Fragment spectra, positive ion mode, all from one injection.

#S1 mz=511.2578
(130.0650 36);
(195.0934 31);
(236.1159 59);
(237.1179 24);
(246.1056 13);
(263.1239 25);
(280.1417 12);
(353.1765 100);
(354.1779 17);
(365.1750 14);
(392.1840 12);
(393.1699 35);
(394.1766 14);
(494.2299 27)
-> Losses from the precursor: NH3 to 494.2299. Tentative formulas, best first: C24H39N4O6S+ 0.23; C27H35N4O6+ 0.14; C20H39N4O11+ 0.13. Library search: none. RT 317 s.

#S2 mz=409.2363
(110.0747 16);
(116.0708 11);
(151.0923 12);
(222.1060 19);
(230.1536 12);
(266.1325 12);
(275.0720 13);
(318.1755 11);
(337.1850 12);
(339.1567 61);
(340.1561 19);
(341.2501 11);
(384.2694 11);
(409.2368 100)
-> Losses from the precursor: C3H9NO2 to 318.1755. Small ions: 116.0708 C5H10NO2+. Formula: undetermined. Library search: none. RT 326 s.

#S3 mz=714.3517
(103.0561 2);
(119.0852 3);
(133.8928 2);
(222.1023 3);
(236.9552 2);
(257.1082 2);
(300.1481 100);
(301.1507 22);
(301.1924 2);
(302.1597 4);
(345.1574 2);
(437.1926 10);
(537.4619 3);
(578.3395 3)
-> Tentative formulas, best first: C31H56NO17+ 0.34; C35H56NO12S+ 0.18; C38H52NO12+ 0.14. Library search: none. RT 355 s.

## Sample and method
Source given for the study: environmental samples
Acquired on: maXis
Preparation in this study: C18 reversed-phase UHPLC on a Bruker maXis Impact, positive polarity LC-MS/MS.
Setting: cave
Material: bacterial isolate
Data set: Cave Bacteria Metabolic Profiling
